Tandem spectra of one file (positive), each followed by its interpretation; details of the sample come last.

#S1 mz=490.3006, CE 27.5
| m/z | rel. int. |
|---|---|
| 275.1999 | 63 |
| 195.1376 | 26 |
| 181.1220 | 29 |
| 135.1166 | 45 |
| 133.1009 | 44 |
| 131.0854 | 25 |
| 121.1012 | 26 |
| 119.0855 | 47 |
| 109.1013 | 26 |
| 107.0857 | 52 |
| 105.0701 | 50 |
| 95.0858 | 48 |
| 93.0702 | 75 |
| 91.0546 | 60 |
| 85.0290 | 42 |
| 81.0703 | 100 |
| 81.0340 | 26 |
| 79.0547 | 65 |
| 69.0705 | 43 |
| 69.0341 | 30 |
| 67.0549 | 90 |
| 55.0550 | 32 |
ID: Tentative composition C24H44NO9+.
Assigned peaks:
195.1376: C12H19O2+
181.1220: C11H17O2+
135.1166: C10H15+
133.1009: C10H13+
131.0854: C10H11+
121.1012: C9H13+
119.0855: C9H11+
109.1013: C8H13+
107.0857: C8H11+
105.0701: C8H9+
95.0858: C7H11+
93.0702: C7H9+
91.0546: C7H7+
85.0290: C4H5O2+
81.0703: C6H9+
81.0340: C5H5O+
79.0547: C6H7+
69.0705: C5H9+
69.0341: C4H5O+
67.0549: C5H7+
55.0550: C4H7+

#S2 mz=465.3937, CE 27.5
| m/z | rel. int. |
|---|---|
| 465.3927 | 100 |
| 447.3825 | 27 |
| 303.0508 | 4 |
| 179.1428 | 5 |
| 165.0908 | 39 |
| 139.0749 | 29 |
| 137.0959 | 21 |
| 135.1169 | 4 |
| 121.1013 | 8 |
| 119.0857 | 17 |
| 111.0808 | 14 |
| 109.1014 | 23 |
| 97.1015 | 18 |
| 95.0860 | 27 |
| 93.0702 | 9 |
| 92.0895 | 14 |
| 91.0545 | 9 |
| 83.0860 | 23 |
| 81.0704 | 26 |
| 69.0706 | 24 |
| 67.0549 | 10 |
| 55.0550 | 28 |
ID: Ion C29H53O4+, likely [M+H]+ of C29H52O4; structure open.
Assigned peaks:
465.3927: precursor
447.3825: C29H51O3+ (loss of H2O)
179.1428: C12H19O+
165.0908: C10H13O2+
139.0749: C8H11O2+
137.0959: C9H13O+
135.1169: C10H15+
121.1013: C9H13+
119.0857: C9H11+
111.0808: C7H11O+
109.1014: C8H13+
97.1015: C7H13+
95.0860: C7H11+
93.0702: C7H9+
91.0545: C7H7+
83.0860: C6H11+
81.0704: C6H9+
69.0706: C5H9+
67.0549: C5H7+
55.0550: C4H7+
Ranked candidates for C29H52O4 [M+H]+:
CC1=C(C)C(O)(C(C)O)C2(CCC(C)(CCCC(C)CCCC(C)CCCC(C)C)O2)C1=O (in silico): 11%
other: 89%

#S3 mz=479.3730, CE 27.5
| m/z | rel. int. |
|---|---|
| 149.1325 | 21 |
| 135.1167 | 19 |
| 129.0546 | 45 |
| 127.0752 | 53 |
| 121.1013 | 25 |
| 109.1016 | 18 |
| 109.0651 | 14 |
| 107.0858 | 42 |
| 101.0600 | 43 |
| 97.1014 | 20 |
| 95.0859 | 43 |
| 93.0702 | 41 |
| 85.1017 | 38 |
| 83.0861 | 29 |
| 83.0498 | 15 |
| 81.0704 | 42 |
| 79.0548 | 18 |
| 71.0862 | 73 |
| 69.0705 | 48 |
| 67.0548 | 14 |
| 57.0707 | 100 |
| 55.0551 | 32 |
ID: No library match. Formula: undetermined. Fragments with one fitting formula: 149.1325 C11H17+, 135.1167 C10H15+, 129.0546 C6H9O3+, 127.0752 C7H11O2+, 121.1013 C9H13+, 109.1016 C8H13+, 109.0651 C7H9O+, 107.0858 C8H11+, 101.0600 C5H9O2+, 97.1014 C7H13+, 95.0859 C7H11+, 93.0702 C7H9+, 85.1017 C6H13+, 83.0861 C6H11+, 83.0498 C5H7O+, 81.0704 C6H9+, 79.0548 C6H7+, 71.0862 C5H11+, 69.0705 C5H9+, 67.0548 C5H7+.

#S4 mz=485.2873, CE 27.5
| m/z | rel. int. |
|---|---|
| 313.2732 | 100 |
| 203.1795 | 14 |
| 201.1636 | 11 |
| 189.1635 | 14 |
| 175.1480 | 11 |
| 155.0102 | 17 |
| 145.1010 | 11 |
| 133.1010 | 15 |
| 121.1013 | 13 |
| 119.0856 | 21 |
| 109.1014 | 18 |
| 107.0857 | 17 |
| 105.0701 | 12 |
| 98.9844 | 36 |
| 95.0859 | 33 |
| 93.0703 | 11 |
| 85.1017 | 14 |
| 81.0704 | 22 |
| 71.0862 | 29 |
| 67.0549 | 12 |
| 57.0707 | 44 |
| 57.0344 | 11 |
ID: A weak lead: LPG 16:0, C22H45O9P, [M+H]+.
Assigned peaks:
313.2732: C19H37O3+
203.1795: C15H23+
201.1636: C15H21+
189.1635: C14H21+
175.1480: C13H19+
155.0102: C3H8O5P+
145.1010: C11H13+
133.1010: C10H13+
121.1013: C9H13+
119.0856: C9H11+
109.1014: C8H13+
107.0857: C8H11+
105.0701: C8H9+
98.9844: H4O4P+
95.0859: C7H11+
93.0703: C7H9+
85.1017: C6H13+
81.0704: C6H9+
71.0862: C5H11+
67.0549: C5H7+
57.0707: C4H9+
57.0344: C3H5O+

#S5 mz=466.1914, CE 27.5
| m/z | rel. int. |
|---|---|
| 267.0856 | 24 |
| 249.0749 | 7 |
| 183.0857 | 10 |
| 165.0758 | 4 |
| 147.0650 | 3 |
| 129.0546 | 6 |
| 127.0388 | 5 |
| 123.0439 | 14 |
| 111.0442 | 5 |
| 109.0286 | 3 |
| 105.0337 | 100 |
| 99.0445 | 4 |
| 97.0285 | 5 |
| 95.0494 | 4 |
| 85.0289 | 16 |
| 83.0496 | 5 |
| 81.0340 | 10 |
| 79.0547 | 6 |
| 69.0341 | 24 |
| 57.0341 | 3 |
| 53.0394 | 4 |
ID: [M+NH4]+ of C19H28O12; a weak lead is O=C(OCC1OC(OCC(O)C(O)C(O)C(O)CO)C(O)C(O)C1O)c1ccccc1 or something close to it. Class: Fatty Acyls.
Assigned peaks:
183.0857: C6H15O6+
129.0546: C6H9O3+
127.0388: C6H7O3+
123.0439: C7H7O2+
111.0442: C6H7O2+
105.0337: C7H5O+
97.0285: C5H5O2+
95.0494: C6H7O+
85.0289: C4H5O2+
83.0496: C5H7O+
81.0340: C5H5O+
79.0547: C6H7+
69.0341: C4H5O+
Ranked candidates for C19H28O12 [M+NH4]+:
O=C(OCC1OC(OCC(O)C(O)C(O)C(O)CO)C(O)C(O)C1O)c1ccccc1: 32%
other: 68%

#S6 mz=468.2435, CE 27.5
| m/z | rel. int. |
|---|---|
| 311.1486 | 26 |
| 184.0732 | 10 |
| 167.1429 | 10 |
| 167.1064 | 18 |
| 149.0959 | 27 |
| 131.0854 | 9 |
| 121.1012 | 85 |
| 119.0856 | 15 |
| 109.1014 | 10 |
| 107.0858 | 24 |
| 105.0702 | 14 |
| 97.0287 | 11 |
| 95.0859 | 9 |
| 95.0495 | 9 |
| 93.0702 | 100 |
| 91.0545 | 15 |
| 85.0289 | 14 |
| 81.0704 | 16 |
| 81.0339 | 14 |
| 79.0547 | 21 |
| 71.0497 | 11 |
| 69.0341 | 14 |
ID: Tentative composition C20H38NO11+. This spectrum alone may not be enough to confirm it.
Assigned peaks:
184.0732: C9H12O4+•
167.1429: C11H19O+
167.1064: C10H15O2+
149.0959: C10H13O+
131.0854: C10H11+
121.1012: C9H13+
119.0856: C9H11+
109.1014: C8H13+
107.0858: C8H11+
105.0702: C8H9+
97.0287: C5H5O2+
95.0859: C7H11+
95.0495: C6H7O+
93.0702: C7H9+
91.0545: C7H7+
85.0289: C4H5O2+
81.0704: C6H9+
81.0339: C5H5O+
79.0547: C6H7+
71.0497: C4H7O+
69.0341: C4H5O+

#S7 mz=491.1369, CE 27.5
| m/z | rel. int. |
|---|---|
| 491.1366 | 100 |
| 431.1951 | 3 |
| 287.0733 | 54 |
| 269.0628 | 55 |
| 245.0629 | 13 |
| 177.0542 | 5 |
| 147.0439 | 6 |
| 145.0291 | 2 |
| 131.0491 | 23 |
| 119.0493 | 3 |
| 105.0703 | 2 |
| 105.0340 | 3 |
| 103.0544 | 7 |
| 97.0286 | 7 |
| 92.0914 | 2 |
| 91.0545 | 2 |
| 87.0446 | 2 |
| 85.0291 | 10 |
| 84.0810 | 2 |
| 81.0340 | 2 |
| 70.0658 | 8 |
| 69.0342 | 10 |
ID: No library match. Formula: undetermined. Fragments with one fitting formula: 103.0544 C8H7+, 97.0286 C5H5O2+, 85.0291 C4H5O2+, 70.0658 C4H8N+, 69.0342 C4H5O+.

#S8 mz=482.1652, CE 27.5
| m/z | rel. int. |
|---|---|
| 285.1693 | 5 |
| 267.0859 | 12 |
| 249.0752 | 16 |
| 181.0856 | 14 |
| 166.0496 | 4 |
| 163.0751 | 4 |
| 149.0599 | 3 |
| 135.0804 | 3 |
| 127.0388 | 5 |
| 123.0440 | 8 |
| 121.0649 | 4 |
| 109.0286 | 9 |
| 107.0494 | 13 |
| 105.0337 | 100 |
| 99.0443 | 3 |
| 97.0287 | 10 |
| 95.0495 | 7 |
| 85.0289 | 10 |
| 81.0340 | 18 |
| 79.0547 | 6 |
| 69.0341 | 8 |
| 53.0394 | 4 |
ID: [M+NH4]+ of C22H24O11; a weak lead is COc1cc(C(=O)O)cc(OC)c1OC1OC(COC(=O)c2ccccc2)C(O)C(O)C1O or something close to it.
Assigned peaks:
267.0859: C13H15O6+
249.0752: C13H13O5+
181.0856: C10H13O3+
163.0751: C10H11O2+
127.0388: C6H7O3+
123.0440: C7H7O2+
109.0286: C6H5O2+
107.0494: C7H7O+
105.0337: C7H5O+
97.0287: C5H5O2+
95.0495: C6H7O+
85.0289: C4H5O2+
81.0340: C5H5O+
79.0547: C6H7+
69.0341: C4H5O+
Ranked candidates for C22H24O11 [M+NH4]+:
COc1cc(C(=O)O)cc(OC)c1OC1OC(COC(=O)c2ccccc2)C(O)C(O)C1O: 32%
other: 68%

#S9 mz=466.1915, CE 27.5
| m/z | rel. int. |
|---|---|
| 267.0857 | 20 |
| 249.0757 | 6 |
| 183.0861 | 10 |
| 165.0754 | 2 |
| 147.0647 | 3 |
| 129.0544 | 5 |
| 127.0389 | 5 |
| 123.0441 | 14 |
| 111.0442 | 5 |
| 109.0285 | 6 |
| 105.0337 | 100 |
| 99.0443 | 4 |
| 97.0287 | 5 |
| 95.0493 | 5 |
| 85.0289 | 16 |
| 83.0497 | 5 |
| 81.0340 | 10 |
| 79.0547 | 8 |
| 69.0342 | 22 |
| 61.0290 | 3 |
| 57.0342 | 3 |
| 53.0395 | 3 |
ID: [M+NH4]+ of C19H28O12; a weak lead is O=C(OCC1OC(OCC(O)C(O)C(O)C(O)CO)C(O)C(O)C1O)c1ccccc1 or something close to it. Class: Fatty Acyls.
Assigned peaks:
249.0757: C13H13O5+
183.0861: C6H15O6+
129.0544: C6H9O3+
127.0389: C6H7O3+
123.0441: C7H7O2+
111.0442: C6H7O2+
109.0285: C6H5O2+
105.0337: C7H5O+
97.0287: C5H5O2+
95.0493: C6H7O+
85.0289: C4H5O2+
83.0497: C5H7O+
81.0340: C5H5O+
79.0547: C6H7+
69.0342: C4H5O+
Ranked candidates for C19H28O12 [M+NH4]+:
O=C(OCC1OC(OCC(O)C(O)C(O)C(O)CO)C(O)C(O)C1O)c1ccccc1: 32%
other: 68%

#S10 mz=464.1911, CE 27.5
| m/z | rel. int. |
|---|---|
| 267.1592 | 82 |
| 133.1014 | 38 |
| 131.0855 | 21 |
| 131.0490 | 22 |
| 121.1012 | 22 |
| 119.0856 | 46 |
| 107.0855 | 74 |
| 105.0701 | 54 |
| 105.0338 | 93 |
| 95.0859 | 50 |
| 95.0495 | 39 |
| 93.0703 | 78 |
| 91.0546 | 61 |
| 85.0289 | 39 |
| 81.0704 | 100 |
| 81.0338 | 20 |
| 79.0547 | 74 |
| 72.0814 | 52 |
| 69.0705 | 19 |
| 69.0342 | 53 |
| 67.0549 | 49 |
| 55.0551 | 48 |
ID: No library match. Tentative formulas, best first: C23H30NO9+ (95% of fragment height). Under C23H30NO9+: fragment formulas: 267.1592 C15H23O4+, 133.1014 C10H13+, 131.0855 C10H11+, 131.0490 C9H7O+, 121.1012 C9H13+, 119.0856 C9H11+, 107.0855 C8H11+, 105.0701 C8H9+, 105.0338 C7H5O+, 95.0859 C7H11+, 95.0495 C6H7O+, 93.0703 C7H9+, 91.0546 C7H7+, 85.0289 C4H5O2+, 81.0704 C6H9+, 81.0338 C5H5O+, 79.0547 C6H7+, 69.0705 C5H9+, 69.0342 C4H5O+, 67.0549 C5H7+, 55.0551 C4H7+.

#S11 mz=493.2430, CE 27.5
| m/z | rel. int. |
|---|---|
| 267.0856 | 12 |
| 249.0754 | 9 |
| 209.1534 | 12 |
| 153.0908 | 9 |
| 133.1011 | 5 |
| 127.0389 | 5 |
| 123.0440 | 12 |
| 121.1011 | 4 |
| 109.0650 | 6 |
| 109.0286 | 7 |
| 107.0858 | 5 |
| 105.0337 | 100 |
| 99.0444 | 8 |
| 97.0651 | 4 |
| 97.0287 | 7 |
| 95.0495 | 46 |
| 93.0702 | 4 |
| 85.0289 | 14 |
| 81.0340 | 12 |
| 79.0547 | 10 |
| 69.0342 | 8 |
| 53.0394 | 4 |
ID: Tentative composition C26H37O9+.
Assigned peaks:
267.0856: C13H15O6+
249.0754: C13H13O5+
209.1534: C13H21O2+
153.0908: C9H13O2+
133.1011: C10H13+
127.0389: C6H7O3+
123.0440: C7H7O2+
121.1011: C9H13+
109.0650: C7H9O+
109.0286: C6H5O2+
107.0858: C8H11+
105.0337: C7H5O+
99.0444: C5H7O2+
97.0287: C5H5O2+
95.0495: C6H7O+
85.0289: C4H5O2+
81.0340: C5H5O+
79.0547: C6H7+
69.0342: C4H5O+

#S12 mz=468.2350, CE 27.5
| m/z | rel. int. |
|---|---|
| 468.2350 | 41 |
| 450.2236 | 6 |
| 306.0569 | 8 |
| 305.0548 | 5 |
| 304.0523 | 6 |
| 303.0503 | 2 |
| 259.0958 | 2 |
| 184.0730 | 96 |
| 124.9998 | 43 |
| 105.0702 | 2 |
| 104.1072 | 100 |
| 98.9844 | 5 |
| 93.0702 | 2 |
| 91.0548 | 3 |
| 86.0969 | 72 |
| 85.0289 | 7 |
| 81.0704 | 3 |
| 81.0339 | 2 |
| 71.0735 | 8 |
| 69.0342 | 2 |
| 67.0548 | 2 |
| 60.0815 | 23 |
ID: A weak lead: LPC 12:2;O2, C20H38NO9P, [M+H]+.
Assigned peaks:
468.2350: precursor
184.0730: C5H15NO4P+
124.9998: C2H6O4P+
104.1072: C5H14NO+
98.9844: H4O4P+
86.0969: C5H12N+
85.0289: C4H5O2+
60.0815: C3H10N+

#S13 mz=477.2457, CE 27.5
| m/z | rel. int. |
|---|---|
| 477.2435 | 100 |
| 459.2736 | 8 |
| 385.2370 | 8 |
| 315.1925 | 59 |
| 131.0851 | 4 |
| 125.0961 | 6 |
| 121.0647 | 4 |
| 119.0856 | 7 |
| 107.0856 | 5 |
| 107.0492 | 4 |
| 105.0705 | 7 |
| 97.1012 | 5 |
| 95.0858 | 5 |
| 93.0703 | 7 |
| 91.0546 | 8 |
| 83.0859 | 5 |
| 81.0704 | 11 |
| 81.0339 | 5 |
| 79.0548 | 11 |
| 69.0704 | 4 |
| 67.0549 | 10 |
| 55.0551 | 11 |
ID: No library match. Tentative formulas, best first: C24H38NaO8+ (89% of fragment height). Precursor loses C6H10O5 to 315.1925. Fragments with one fitting formula: 125.0961 C8H13O+, 121.0647 C8H9O+, 119.0856 C9H11+, 107.0856 C8H11+, 107.0492 C7H7O+, 105.0705 C8H9+, 97.1012 C7H13+, 95.0858 C7H11+, 93.0703 C7H9+, 91.0546 C7H7+, 83.0859 C6H11+, 81.0704 C6H9+, 81.0339 C5H5O+, 79.0548 C6H7+, 69.0704 C5H9+, 67.0549 C5H7+.

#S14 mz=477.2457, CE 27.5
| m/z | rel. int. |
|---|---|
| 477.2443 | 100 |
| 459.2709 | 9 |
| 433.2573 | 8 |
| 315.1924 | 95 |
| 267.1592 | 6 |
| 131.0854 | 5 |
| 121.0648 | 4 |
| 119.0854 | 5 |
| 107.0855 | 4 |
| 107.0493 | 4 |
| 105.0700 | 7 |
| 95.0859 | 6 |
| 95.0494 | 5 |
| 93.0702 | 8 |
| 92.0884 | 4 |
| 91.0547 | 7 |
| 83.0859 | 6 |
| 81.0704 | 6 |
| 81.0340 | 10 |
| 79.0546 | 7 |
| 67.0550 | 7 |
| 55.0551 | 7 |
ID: Ion C24H38NaO8+, likely [M+Na]+ of C24H38O8; structure open.
Assigned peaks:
477.2443: precursor
433.2573: C23H38NaO6+ (loss of CO2)
315.1924: C18H28NaO3+
267.1592: C15H23O4+
131.0854: C10H11+
121.0648: C8H9O+
119.0854: C9H11+
107.0855: C8H11+
107.0493: C7H7O+
105.0700: C8H9+
95.0859: C7H11+
95.0494: C6H7O+
93.0702: C7H9+
91.0547: C7H7+
83.0859: C6H11+
81.0704: C6H9+
81.0340: C5H5O+
79.0546: C6H7+
67.0550: C5H7+
55.0551: C4H7+

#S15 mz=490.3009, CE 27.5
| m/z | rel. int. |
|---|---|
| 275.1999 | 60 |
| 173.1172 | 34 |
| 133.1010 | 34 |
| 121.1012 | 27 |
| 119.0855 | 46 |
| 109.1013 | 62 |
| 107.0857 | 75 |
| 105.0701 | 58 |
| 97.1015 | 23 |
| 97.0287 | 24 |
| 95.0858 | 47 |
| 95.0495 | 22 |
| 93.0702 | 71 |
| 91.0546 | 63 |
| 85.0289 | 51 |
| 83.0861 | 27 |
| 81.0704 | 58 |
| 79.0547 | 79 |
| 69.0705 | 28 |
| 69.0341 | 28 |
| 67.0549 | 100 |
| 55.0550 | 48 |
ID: Tentative composition C24H44NO9+.
Assigned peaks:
173.1172: C9H17O3+
133.1010: C10H13+
121.1012: C9H13+
119.0855: C9H11+
109.1013: C8H13+
107.0857: C8H11+
105.0701: C8H9+
97.1015: C7H13+
97.0287: C5H5O2+
95.0858: C7H11+
95.0495: C6H7O+
93.0702: C7H9+
91.0546: C7H7+
85.0289: C4H5O2+
83.0861: C6H11+
81.0704: C6H9+
79.0547: C6H7+
69.0705: C5H9+
69.0341: C4H5O+
67.0549: C5H7+
55.0550: C4H7+

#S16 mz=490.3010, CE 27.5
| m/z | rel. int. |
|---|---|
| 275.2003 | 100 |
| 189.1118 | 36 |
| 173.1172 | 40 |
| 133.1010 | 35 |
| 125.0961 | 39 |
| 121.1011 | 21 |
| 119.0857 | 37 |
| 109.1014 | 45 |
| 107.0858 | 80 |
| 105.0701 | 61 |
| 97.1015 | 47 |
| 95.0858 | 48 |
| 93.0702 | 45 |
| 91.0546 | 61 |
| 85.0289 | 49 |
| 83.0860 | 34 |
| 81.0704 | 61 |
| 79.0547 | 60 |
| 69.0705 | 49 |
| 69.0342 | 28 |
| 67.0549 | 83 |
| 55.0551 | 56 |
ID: Tentative composition C24H44NO9+.
Assigned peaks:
189.1118: C9H17O4+
173.1172: C9H17O3+
133.1010: C10H13+
125.0961: C8H13O+
121.1011: C9H13+
119.0857: C9H11+
109.1014: C8H13+
107.0858: C8H11+
105.0701: C8H9+
97.1015: C7H13+
95.0858: C7H11+
93.0702: C7H9+
91.0546: C7H7+
85.0289: C4H5O2+
83.0860: C6H11+
81.0704: C6H9+
79.0547: C6H7+
69.0705: C5H9+
69.0342: C4H5O+
67.0549: C5H7+
55.0551: C4H7+

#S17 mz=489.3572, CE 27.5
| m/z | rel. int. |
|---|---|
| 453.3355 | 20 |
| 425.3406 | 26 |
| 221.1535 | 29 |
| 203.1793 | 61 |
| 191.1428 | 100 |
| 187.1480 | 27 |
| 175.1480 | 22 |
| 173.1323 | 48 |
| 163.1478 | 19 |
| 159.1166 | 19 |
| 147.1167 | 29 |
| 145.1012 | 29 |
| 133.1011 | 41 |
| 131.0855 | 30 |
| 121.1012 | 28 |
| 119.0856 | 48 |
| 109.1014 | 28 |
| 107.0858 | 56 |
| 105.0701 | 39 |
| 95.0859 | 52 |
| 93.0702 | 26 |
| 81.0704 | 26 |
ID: [M+H]+ of C30H48O5; a weak lead is bayogenin, CC1(C)CCC2(C(=O)O)CCC3(C)C(=CCC4C5(C)CC(O)C(O)C(C)(CO)C5CCC43C)C2C1 or something close to it.
Assigned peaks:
453.3355: C30H45O3+ (loss of 2 H2O)
425.3406: C29H45O2+ (loss of CH2O2 + H2O)
221.1535: C14H21O2+
203.1793: C15H23+
191.1428: C13H19O+
187.1480: C14H19+
175.1480: C13H19+
173.1323: C13H17+
163.1478: C12H19+
159.1166: C12H15+
147.1167: C11H15+
145.1012: C11H13+
133.1011: C10H13+
131.0855: C10H11+
121.1012: C9H13+
119.0856: C9H11+
109.1014: C8H13+
107.0858: C8H11+
105.0701: C8H9+
95.0859: C7H11+
93.0702: C7H9+
81.0704: C6H9+
Ranked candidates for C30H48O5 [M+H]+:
bayogenin, CC1(C)CCC2(C(=O)O)CCC3(C)C(=CCC4C5(C)CC(O)C(O)C(C)(CO)C5CCC43C)C2C1: 33%
Asiatic Acid, CC1CCC2(C(=O)O)CCC3(C)C(=CCC4C5(C)CC(O)C(O)C(C)(CO)C5CCC43C)C2C1C: 21%
CC1CCC2(C(=O)O)CCC3(C)C(=CCC4C5(CO)CC(O)C(O)C(C)(C)C5CCC43C)C2C1C: 3%
other: 43%

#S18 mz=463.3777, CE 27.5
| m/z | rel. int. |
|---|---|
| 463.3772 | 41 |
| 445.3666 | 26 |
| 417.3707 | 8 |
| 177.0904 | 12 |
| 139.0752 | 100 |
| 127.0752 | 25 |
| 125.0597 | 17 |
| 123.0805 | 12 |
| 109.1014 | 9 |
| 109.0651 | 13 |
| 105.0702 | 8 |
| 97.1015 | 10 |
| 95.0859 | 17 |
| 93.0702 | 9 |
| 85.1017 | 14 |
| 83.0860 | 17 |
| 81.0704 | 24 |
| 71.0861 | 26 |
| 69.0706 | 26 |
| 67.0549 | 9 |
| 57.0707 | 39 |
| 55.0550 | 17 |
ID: Ion C29H51O4+, likely [M+H]+ of C29H50O4; structure open.
Assigned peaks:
463.3772: precursor
445.3666: C29H49O3+ (loss of H2O)
177.0904: C11H13O2+
139.0752: C8H11O2+
127.0752: C7H11O2+
125.0597: C7H9O2+
123.0805: C8H11O+
109.1014: C8H13+
109.0651: C7H9O+
105.0702: C8H9+
97.1015: C7H13+
95.0859: C7H11+
93.0702: C7H9+
85.1017: C6H13+
83.0860: C6H11+
81.0704: C6H9+
71.0861: C5H11+
69.0706: C5H9+
67.0549: C5H7+
57.0707: C4H9+
55.0550: C4H7+
Ranked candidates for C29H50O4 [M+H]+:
CC1=C(CCC(C)(O)CCCC(C)CCCC(C)CCCC(C)C)C(=O)C2(C)OC2(C)C1=O: 8%
CC1=C2CCC(C)(CCCC(C)CCCC(C)CCCC(C)C)OC23OC3(C)C(C)(O)C1=O: 6%
CC1=C(C)C(=O)C2(CCC(C)(O)CCCC(C)CCCC(C)CCCC(C)C)OC2(C)C1=O: 5%
Alpha-Tocospiro A, CC(=O)C1(O)C(C)=C(C)C(=O)C12CCC(C)(CCCC(C)CCCC(C)CCCC(C)C)O2: 4%
other: 77%

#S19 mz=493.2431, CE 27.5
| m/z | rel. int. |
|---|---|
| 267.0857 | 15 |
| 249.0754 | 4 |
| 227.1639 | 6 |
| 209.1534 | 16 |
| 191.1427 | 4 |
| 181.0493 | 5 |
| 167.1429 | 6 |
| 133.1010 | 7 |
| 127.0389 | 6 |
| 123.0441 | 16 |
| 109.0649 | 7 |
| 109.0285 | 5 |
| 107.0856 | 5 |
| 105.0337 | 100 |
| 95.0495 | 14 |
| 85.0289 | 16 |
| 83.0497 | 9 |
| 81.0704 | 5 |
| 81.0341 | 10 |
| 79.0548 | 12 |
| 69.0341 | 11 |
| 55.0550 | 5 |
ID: Tentative composition C26H37O9+.
Assigned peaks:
267.0857: C13H15O6+
249.0754: C13H13O5+
227.1639: C13H23O3+
209.1534: C13H21O2+
191.1427: C13H19O+
181.0493: C9H9O4+
167.1429: C11H19O+
133.1010: C10H13+
127.0389: C6H7O3+
123.0441: C7H7O2+
109.0649: C7H9O+
109.0285: C6H5O2+
107.0856: C8H11+
105.0337: C7H5O+
95.0495: C6H7O+
85.0289: C4H5O2+
83.0497: C5H7O+
81.0704: C6H9+
81.0341: C5H5O+
79.0548: C6H7+
69.0341: C4H5O+
55.0550: C4H7+

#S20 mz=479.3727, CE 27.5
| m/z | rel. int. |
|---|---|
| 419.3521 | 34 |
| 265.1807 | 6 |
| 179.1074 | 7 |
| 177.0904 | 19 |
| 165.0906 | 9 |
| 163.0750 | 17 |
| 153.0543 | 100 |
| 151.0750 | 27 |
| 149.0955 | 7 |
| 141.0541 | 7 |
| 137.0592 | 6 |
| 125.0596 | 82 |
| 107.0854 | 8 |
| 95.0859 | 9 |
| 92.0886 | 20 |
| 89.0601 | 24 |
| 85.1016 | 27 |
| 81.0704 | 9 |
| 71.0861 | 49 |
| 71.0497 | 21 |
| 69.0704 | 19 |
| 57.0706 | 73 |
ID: Tentative composition C29H51O5+.
Assigned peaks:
419.3521: C27H47O3+ (loss of C2H4O2)
265.1807: C16H25O3+
179.1074: C11H15O2+
177.0904: C11H13O2+
165.0906: C10H13O2+
163.0750: C10H11O2+
153.0543: C8H9O3+
151.0750: C9H11O2+
149.0955: C10H13O+
141.0541: C7H9O3+
137.0592: C8H9O2+
125.0596: C7H9O2+
107.0854: C8H11+
95.0859: C7H11+
85.1016: C6H13+
81.0704: C6H9+
71.0861: C5H11+
71.0497: C4H7O+
69.0704: C5H9+
57.0706: C4H9+

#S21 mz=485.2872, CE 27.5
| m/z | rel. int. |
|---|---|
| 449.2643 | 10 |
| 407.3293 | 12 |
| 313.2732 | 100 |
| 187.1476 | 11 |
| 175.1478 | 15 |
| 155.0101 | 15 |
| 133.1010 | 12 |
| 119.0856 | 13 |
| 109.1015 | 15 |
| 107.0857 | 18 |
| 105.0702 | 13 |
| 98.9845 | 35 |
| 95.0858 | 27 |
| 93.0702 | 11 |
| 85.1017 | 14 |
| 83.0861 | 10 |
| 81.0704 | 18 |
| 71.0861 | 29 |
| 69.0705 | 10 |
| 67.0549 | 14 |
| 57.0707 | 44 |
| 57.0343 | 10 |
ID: A weak lead: LPG 16:0, C22H45O9P, [M+H]+.
Assigned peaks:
313.2732: C19H37O3+
187.1476: C14H19+
175.1478: C13H19+
155.0101: C3H8O5P+
133.1010: C10H13+
119.0856: C9H11+
109.1015: C8H13+
107.0857: C8H11+
105.0702: C8H9+
98.9845: H4O4P+
95.0858: C7H11+
93.0702: C7H9+
85.1017: C6H13+
83.0861: C6H11+
81.0704: C6H9+
71.0861: C5H11+
69.0705: C5H9+
67.0549: C5H7+
57.0707: C4H9+
57.0343: C3H5O+

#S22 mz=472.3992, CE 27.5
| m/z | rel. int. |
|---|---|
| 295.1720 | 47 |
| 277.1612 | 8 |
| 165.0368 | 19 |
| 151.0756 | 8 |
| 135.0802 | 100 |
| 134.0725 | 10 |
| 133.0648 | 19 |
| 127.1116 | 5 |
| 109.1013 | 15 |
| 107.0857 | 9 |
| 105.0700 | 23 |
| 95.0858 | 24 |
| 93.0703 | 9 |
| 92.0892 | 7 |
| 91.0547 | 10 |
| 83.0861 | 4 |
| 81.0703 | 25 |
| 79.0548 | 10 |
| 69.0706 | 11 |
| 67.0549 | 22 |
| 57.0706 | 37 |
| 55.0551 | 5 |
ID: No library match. Formula: undetermined. Fragments with one fitting formula: 109.1013 C8H13+, 107.0857 C8H11+, 105.0700 C8H9+, 95.0858 C7H11+, 93.0703 C7H9+, 91.0547 C7H7+, 81.0703 C6H9+, 79.0548 C6H7+, 69.0706 C5H9+, 67.0549 C5H7+.

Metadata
Organism listed for the study: Prunus persica
Acquired on: Q Exactive
Dataset: Reference metabolome of Prunus persica, several tissues, redundant spectra removed
